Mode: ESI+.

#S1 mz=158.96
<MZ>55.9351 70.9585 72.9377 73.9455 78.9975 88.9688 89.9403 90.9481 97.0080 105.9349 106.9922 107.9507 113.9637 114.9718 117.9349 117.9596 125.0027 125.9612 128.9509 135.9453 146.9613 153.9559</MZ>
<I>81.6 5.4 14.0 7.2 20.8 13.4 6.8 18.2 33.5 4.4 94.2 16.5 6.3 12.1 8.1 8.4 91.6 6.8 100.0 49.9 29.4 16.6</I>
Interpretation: Likely inorganic or metal-containing ion. Confidence 0.80. Eluted at 135 s.

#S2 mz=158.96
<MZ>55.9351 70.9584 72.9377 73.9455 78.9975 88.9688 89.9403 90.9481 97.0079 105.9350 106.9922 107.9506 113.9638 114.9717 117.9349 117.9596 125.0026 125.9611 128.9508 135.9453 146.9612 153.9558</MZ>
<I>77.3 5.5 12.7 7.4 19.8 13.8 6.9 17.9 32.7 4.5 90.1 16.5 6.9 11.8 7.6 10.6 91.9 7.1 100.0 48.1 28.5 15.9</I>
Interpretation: Likely inorganic or metal-containing ion. Confidence 0.80. Eluted at 131 s.

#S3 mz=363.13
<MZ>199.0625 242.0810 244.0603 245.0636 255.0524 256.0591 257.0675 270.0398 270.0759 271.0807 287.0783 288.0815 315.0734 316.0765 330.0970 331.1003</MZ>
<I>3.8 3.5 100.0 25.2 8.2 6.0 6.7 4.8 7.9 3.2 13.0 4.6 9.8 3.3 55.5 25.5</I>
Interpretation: No confident match or formula. Eluted at 149 s.

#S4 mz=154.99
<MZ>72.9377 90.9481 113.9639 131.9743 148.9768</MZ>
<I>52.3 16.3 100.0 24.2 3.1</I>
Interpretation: Likely inorganic or metal-containing ion. Confidence 0.80. Eluted at 131 s.

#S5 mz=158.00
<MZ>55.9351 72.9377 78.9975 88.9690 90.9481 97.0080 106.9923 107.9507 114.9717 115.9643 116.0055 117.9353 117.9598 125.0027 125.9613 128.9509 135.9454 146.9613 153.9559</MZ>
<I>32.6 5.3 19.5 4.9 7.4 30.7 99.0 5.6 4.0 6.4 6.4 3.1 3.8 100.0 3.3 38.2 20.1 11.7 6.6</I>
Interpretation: Likely inorganic or metal-containing ion. Confidence 0.80. Eluted at 129 s.

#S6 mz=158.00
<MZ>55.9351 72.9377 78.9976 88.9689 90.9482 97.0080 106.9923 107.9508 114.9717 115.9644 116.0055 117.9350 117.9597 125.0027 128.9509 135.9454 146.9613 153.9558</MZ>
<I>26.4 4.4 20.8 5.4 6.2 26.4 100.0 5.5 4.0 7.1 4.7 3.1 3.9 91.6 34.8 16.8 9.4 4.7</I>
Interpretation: Likely inorganic or metal-containing ion. Confidence 0.80. Eluted at 146 s.

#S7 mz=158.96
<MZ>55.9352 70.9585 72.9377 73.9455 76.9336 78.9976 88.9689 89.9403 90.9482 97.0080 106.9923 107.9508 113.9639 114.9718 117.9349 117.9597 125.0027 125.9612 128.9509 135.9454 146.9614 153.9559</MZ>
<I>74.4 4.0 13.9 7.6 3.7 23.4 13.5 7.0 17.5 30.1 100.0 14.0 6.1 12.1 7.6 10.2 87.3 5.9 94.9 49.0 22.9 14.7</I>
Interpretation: Likely inorganic or metal-containing ion. Confidence 0.80. Eluted at 151 s.

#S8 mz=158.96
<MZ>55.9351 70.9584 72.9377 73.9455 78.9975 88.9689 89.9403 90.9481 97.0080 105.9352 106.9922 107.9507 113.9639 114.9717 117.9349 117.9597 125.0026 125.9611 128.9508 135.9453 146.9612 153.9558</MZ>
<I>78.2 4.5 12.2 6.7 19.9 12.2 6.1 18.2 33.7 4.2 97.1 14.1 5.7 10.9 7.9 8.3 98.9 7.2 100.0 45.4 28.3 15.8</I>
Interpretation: Likely inorganic or metal-containing ion. Confidence 0.80. Eluted at 141 s.

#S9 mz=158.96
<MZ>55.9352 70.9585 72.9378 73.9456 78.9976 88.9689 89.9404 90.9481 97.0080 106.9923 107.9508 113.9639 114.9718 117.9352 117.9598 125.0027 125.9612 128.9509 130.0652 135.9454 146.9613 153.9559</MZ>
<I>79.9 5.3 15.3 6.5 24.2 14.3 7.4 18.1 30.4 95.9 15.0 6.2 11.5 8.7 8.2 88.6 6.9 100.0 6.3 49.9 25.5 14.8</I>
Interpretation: Likely inorganic or metal-containing ion. Confidence 0.80. Eluted at 138 s.

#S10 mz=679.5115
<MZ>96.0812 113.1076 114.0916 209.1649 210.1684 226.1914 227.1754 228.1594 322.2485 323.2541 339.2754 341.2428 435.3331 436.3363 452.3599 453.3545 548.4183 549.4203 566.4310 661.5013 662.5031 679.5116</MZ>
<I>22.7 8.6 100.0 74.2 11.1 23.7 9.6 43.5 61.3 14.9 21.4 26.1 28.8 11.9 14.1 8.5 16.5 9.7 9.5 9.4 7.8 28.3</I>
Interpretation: Small ions: 114.0916 C6H12NO+, 113.1076 C6H13N2+, 96.0812 C6H10N+. Eluted at 136 s.

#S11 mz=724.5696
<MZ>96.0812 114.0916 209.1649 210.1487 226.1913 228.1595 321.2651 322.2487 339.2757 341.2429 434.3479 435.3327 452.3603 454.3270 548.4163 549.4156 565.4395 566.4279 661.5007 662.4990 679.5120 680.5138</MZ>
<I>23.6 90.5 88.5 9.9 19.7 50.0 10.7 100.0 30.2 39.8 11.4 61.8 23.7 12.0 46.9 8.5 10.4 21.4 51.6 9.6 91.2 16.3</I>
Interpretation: Small ions: 114.0916 C6H12NO+, 96.0812 C6H10N+. Eluted at 136 s.

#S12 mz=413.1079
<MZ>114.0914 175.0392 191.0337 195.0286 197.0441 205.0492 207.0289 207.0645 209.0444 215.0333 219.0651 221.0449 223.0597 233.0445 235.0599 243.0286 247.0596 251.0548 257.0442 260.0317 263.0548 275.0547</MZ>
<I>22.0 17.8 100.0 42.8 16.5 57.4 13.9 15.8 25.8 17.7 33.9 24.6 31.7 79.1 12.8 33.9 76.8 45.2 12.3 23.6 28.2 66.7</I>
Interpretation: Small ions: 114.0914 C6H12NO+. Eluted at 147 s.

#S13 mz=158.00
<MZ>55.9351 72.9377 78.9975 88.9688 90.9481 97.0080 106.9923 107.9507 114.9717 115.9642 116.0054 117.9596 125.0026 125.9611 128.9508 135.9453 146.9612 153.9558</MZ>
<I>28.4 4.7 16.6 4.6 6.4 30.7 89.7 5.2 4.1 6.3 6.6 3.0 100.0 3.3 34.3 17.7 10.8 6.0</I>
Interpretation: Likely inorganic or metal-containing ion. Confidence 0.80. Eluted at 141 s.

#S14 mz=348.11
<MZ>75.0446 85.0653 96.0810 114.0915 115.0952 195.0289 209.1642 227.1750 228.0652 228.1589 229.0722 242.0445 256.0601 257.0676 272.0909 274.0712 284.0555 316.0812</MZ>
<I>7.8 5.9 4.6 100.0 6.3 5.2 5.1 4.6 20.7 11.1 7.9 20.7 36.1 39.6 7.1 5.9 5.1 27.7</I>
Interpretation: Small ions: 114.0915 C6H12NO+, 85.0653 C5H9O+, 75.0446 C3H7O2+. Eluted at 131 s.

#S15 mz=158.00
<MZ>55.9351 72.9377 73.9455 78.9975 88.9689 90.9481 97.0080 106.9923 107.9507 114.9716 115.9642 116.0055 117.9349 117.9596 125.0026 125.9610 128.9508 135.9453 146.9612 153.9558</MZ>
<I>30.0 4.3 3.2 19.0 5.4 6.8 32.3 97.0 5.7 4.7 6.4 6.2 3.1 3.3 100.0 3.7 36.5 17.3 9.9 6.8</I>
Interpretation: Likely inorganic or metal-containing ion. Confidence 0.80. Eluted at 132 s.

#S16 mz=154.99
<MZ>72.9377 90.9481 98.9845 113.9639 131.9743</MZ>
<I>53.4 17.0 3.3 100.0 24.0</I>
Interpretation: Likely inorganic or metal-containing ion. Confidence 0.80. Eluted at 149 s.

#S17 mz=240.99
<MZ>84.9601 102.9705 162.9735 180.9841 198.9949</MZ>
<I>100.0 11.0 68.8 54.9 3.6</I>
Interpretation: Likely inorganic or metal-containing ion. Confidence 0.80. Eluted at 131 s.

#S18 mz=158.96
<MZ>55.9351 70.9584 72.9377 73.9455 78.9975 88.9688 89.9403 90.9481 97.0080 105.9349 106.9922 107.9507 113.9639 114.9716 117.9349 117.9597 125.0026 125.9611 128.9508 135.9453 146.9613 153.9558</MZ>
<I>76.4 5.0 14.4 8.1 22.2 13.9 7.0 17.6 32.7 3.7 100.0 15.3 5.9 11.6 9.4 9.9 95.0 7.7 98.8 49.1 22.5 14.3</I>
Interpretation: Likely inorganic or metal-containing ion. Confidence 0.80. Eluted at 145 s.

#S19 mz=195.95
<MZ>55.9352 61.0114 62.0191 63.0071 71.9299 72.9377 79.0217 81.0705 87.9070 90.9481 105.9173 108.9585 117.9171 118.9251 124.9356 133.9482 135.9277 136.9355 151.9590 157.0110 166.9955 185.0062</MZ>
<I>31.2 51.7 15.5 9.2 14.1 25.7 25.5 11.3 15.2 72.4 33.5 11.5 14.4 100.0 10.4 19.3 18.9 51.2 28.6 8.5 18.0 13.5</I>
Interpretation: Likely inorganic or metal-containing ion. Confidence 0.80. Eluted at 140 s.

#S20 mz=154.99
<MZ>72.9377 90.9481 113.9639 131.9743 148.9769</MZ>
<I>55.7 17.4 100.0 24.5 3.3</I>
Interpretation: Likely inorganic or metal-containing ion. Confidence 0.80. Eluted at 142 s.

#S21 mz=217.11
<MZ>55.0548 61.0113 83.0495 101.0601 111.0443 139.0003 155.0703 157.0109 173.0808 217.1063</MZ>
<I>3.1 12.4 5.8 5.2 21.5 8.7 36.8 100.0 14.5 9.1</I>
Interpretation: Small ions: 83.0495 C5H7O+. Eluted at 130 s.

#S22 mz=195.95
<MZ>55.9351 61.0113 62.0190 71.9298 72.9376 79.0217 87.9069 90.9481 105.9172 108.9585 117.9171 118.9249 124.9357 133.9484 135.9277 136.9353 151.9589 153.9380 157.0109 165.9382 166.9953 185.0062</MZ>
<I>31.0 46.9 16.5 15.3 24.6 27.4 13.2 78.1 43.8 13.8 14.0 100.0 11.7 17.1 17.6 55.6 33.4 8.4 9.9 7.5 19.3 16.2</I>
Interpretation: Likely inorganic or metal-containing ion. Confidence 0.80. Eluted at 148 s.

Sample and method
Organism: Euphorbiaceae
Mass spectrometer: Q-Exactive Plus
Preparation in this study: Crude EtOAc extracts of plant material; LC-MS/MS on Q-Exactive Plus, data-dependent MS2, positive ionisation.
Setting: New Caledonia
Method: Q-Exactive Plus, ddMS2, positive mode
Extract: ethyl acetate
Material: plant crude extract
Project: New Caledonian Euphorbiaceae part2
Repository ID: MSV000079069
